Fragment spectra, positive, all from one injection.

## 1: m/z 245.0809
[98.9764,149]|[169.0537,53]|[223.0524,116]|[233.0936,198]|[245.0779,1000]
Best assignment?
Ion formula C12H14NaO4+; adduct and structure open. Another ion of the same compound would help confirm this. Eluted at 288 s.

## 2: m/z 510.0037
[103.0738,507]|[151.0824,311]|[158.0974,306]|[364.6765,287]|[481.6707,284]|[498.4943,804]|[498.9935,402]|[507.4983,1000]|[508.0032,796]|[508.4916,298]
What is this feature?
Unknown. Eluted at 300 s.

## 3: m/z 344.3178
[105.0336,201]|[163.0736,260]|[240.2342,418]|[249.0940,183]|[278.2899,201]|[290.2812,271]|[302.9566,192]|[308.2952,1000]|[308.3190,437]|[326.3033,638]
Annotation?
Tentatively the lipid Cer 20:0;O2 (C20H41NO3, [M+H]+). Eluted at 322 s.

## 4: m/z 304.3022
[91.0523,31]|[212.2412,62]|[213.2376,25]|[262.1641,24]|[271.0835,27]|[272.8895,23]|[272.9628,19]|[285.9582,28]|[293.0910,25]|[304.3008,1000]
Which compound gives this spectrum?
Ion formula probably C21H38N+. Eluted at 342 s.

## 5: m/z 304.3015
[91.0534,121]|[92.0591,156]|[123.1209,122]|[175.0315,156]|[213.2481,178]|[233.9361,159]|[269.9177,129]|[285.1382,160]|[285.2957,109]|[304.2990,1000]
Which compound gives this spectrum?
Ion formula probably C21H38N+. A better scan would help confirm this. Eluted at 344 s.

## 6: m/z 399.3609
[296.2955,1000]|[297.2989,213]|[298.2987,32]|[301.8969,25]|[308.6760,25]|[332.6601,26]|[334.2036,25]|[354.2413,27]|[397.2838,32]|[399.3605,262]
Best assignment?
[M+H]+ of C23H46N2O3; probably pendecamaine, CCCCCCCCCCCCCCCC(=O)NCCC[N+](C)(C)CC(=O)[O-] or a near isomer. A better scan would help confirm this. Confidence 0.76. Eluted at 352 s.
Chance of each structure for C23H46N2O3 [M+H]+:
pendecamaine, CCCCCCCCCCCCCCCC(=O)NCCC[N+](C)(C)CC(=O)[O-]: 0.76
something else: 0.24
Fragment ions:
m/z 296.2955 C19H38NO+
m/z 399.3605 C23H47N2O3+ precursor

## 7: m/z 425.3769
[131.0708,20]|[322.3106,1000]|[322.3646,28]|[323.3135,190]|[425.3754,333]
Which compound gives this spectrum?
Tentatively CCCCCCCCC=CCCCCCCCC(=O)NCCC[N+](C)(C)CC(=O)[O-] or a related isomer (C25H48N2O3, [M+H]+). Confidence 0.68. Eluted at 361 s.
Chance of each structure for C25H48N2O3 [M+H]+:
CCCCCCCCC=CCCCCCCCC(=O)NCCC[N+](C)(C)CC(=O)[O-]: 0.68
something else: 0.32
Fragment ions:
m/z 322.3106 C21H40NO+
m/z 425.3754 C25H49N2O3+ precursor

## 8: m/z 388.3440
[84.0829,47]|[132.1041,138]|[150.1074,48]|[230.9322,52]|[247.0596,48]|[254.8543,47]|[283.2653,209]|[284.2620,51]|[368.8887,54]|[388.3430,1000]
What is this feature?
Ion formula probably C22H46NO4+. A better scan would help confirm this. Eluted at 361 s.

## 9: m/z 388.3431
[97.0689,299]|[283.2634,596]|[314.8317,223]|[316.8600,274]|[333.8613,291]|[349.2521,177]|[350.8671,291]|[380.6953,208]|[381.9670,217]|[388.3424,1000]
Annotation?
Ion formula probably C22H46NO4+. Much of the strong signal is not assigned to this ion. Eluted at 363 s.

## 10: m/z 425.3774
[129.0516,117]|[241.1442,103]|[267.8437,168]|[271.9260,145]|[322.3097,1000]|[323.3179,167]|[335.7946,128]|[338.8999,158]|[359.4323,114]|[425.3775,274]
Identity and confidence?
Tentatively CCCCCCCCC=CCCCCCCCC(=O)NCCC[N+](C)(C)CC(=O)[O-] or a related isomer (C25H48N2O3, [M+H]+). A better scan would help confirm this. Confidence 0.63. Eluted at 363 s.
Chance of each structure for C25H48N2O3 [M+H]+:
CCCCCCCCC=CCCCCCCCC(=O)NCCC[N+](C)(C)CC(=O)[O-]: 0.63
something else: 0.37
Fragment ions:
m/z 322.3097 C21H40NO+
m/z 425.3775 C25H49N2O3+ precursor

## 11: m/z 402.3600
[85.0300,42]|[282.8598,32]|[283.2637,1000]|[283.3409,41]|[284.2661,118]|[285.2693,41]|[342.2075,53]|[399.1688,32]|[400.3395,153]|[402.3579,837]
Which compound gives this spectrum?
Tentatively 2-hexadecanoyloxyethyl-bis(2-hydroxyethyl)-methylazanium, CCCCCCCCCCCCCCCC(=O)OCC[N+](C)(CCO)CCO or a related isomer (C23H48NO4, [M]+). A better scan would help confirm this. Confidence 0.64. Eluted at 367 s.
Chance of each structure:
2-hexadecanoyloxyethyl-bis(2-hydroxyethyl)-methylazanium, CCCCCCCCCCCCCCCC(=O)OCC[N+](C)(CCO)CCO as [M]+: 0.64
2-[2-[2-(methylamino)ethoxy]ethoxy]ethyl hexadecanoate, CCCCCCCCCCCCCCCC(=O)OCCOCCOCCNC as [M+H]+: 0.03
something else: 0.33
Fragment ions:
m/z 85.0300 C4H5O2+
m/z 283.2637 C18H35O2+
m/z 402.3579 C23H48NO4+ precursor

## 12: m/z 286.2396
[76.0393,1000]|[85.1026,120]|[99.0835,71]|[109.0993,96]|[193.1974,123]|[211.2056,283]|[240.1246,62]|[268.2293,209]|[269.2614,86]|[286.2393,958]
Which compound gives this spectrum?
[M+H]+ of C16H31NO3; probably Gly-C14:0, CCCCCCCCCCCCCC(=O)NCC(=O)O or a near isomer. Class: Carboxylic acids and derivatives. Confidence 0.83. Eluted at 370 s.
Chance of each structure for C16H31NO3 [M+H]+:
Gly-C14:0, CCCCCCCCCCCCCC(=O)NCC(=O)O: 0.83
something else: 0.17
Fragment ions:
m/z 76.0393 C2H6NO2+
m/z 85.1026 C6H13+
m/z 193.1974 C14H25+ (loss of C2H7NO3)
m/z 211.2056 C14H27O+ (loss of C2H5NO2)
m/z 268.2293 C16H30NO2+ (loss of H2O)
m/z 286.2393 C16H32NO3+ precursor

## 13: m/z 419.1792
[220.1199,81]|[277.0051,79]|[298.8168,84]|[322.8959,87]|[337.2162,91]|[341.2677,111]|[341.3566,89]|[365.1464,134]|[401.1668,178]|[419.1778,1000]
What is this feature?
Mass differences fit H2O to 401.1668, 3 H2O to 365.1464. Eluted at 370 s.

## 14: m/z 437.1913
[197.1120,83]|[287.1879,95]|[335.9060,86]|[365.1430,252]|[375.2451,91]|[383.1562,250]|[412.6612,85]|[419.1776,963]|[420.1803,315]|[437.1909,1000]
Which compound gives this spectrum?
Mass differences fit H2O to 419.1776, 3 H2O to 383.1562. Eluted at 370 s.

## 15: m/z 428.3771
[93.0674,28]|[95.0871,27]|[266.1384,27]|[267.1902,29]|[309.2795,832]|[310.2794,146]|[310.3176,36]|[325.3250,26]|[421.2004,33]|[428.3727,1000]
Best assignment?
Ion formula C25H50NO4+; adduct and structure open. A better scan would help confirm this. Confidence 0.95. Eluted at 371 s.
Fragment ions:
m/z 309.2795 C20H37O2+
m/z 428.3727 C25H50NO4+ precursor

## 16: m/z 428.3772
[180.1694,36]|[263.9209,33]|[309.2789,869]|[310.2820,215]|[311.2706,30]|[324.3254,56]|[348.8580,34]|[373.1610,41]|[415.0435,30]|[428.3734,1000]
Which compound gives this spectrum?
Ion formula probably C25H50NO4+. Confidence 0.59. Eluted at 374 s.
Fragment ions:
m/z 309.2789 C20H37O2+
m/z 324.3254 C21H42NO+
m/z 428.3734 C25H50NO4+ precursor

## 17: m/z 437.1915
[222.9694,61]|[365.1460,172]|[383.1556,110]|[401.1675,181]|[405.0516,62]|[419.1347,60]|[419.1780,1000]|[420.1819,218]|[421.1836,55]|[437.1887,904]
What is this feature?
Mass differences fit H2O to 419.1780, 2 H2O to 401.1675. Eluted at 374 s.

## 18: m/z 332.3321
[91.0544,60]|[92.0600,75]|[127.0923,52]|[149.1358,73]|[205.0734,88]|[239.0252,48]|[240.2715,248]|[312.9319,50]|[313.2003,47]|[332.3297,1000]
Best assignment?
[M]+ of C23H42N; probably Benzyl-dimethyl-tetradecylammonium, CCCCCCCCCCCCCC[N+](C)(C)Cc1ccccc1 or a near isomer. Eluted at 375 s.

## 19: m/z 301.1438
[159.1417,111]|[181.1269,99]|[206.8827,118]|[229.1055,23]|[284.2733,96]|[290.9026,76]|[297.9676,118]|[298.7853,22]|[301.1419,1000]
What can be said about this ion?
Ion formula probably C16H22NaO4+. Another ion of the same compound would help confirm this. Eluted at 377 s.

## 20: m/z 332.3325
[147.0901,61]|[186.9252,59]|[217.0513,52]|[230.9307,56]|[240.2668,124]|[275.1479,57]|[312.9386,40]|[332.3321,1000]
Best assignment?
Tentatively Benzyl-dimethyl-tetradecylammonium, CCCCCCCCCCCCCC[N+](C)(C)Cc1ccccc1 or a related isomer (C23H42N, [M]+). Eluted at 377 s.

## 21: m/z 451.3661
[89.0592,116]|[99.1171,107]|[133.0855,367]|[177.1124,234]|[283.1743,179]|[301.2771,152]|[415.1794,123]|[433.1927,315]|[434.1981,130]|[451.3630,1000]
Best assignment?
Ion formula probably C24H51O7+. Confidence 0.58. Eluted at 399 s.
Chance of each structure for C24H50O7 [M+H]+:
Hexaethylene glycol monododecyl ether, CCCCCCCCCCCCOCCOCCOCCOCCOCCOCCO: 0.38
something else: 0.62
Fragment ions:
m/z 99.1171 C7H15+
m/z 283.1743 C12H27O7+
m/z 301.2771 C18H37O3+
m/z 451.3630 C24H51O7+ precursor

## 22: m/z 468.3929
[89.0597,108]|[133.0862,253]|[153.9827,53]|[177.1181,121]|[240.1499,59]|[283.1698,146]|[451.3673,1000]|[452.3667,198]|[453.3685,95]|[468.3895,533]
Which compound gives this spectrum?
Likely formula C24H50O7 ([M+NH4]+, ion C24H54NO7+). Class: Organooxygen compounds. A better scan would help confirm this. Confidence 0.88. Eluted at 400 s.
Chance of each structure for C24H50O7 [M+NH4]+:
Hexaethylene glycol monododecyl ether, CCCCCCCCCCCCOCCOCCOCCOCCOCCOCCO: 0.36
CCCCCCCCCCC(C)OCCOCCOCCOCCOCCOCCO (in silico): 0.03
CCCCCCCC(CCCC)OCCOCCOCCOCCOCCOCCO: 0.03
something else: 0.58
Fragment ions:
m/z 451.3673 C24H51O7+ (loss of NH3)
m/z 468.3895 C24H54NO7+ precursor

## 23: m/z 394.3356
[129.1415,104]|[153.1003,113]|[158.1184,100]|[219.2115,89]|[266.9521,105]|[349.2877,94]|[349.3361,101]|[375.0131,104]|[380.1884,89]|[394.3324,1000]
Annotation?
Ion formula probably C24H44NO3+. A better scan would help confirm this. Eluted at 404 s.

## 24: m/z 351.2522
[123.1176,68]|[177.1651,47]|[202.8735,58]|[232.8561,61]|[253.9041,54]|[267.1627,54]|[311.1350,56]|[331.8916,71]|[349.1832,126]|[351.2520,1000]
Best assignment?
Ion formula probably C19H36NaO4+. Another ion of the same compound would help confirm this. Eluted at 406 s.

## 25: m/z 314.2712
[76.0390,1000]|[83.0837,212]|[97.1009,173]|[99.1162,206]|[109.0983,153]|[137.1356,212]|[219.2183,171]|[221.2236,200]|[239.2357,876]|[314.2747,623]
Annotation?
Tentative formulas, best first: C18H36NO3+ (53% of fragment height). If right, neutral C18H35NO3, [M+H]+. Assuming C18H36NO3+: main product ions: 239.2357 C16H31O+, 99.1162 C7H15+, 97.1009 C7H13+, 83.0837 C6H11+, 76.0390 C2H6NO2+. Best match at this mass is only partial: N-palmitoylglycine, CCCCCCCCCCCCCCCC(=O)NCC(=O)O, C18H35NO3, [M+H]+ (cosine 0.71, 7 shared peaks). Eluted at 409 s.

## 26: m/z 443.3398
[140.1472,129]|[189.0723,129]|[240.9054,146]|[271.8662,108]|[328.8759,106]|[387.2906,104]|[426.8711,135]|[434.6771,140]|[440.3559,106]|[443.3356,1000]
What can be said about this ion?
Ion formula probably C23H48NaO6+. Another ion of the same compound would help confirm this. Eluted at 421 s.

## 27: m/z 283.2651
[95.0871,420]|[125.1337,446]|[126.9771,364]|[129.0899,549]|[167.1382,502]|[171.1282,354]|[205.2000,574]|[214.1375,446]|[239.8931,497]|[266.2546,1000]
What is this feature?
Ion formula C18H35O2+; adduct and structure open. A better scan would help confirm this. Much of the strong signal is not assigned to this ion. Eluted at 465 s.

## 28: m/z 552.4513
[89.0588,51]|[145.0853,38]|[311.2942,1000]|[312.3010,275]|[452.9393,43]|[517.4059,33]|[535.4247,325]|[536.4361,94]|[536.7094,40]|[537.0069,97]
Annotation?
Likely formula C29H58O8 ([M+NH4]+, ion C29H62NO8+). Much of the strong signal is not assigned to this ion. Eluted at 474 s.

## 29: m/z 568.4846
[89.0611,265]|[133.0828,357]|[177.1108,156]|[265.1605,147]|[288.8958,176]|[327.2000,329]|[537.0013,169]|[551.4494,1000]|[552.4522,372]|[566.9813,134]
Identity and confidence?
Ion formula probably C30H66NO8+. A better scan would help confirm this. Confidence 0.80. Eluted at 476 s.
Fragment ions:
m/z 327.2000 C14H31O8+
m/z 551.4494 C30H63O8+ (loss of NH3)

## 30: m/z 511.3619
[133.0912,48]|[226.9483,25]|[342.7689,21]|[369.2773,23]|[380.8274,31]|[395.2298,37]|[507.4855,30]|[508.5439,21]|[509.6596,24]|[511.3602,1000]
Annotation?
No annotation. Eluted at 484 s.

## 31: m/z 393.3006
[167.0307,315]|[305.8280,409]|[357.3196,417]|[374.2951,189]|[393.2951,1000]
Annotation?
Ion formula probably C22H42NaO4+. A better scan would help confirm this. Eluted at 491 s.

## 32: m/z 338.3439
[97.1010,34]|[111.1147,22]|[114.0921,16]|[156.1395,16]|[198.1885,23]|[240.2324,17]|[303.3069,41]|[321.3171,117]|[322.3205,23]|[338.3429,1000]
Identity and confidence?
Likely the lipid FA 22:1 amide (C22H43NO, [M+H]+). Confidence 0.75. Eluted at 504 s.
Fragment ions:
m/z 97.1010 C7H13+
m/z 114.0921 C6H12NO+
m/z 156.1395 C9H18NO+
m/z 240.2324 C15H30NO+ (loss of C7H14)
m/z 303.3069 C22H39+ (loss of H2O + NH3)
m/z 321.3171 C22H41O+ (loss of NH3)
m/z 338.3429 C22H44NO+ precursor

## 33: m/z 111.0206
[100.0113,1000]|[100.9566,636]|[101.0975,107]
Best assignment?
Likely formula C2H7O3P ([M+H]+, ion C2H8O3P+). Eluted at 506 s.

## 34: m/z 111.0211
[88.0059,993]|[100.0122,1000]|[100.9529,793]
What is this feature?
Ion formula probably C2H8O3P+. A better scan would help confirm this. Eluted at 510 s.

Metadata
Organism or sample type: Homo sapiens
Mass spectrometer: maXis
Extract: ethanol-water 1:1
Material: facial skin swab
Clinical group: healthy
Method: C18 reverse phase, ESI positive, maXis
Data set: Shiseido skin samples
MassIVE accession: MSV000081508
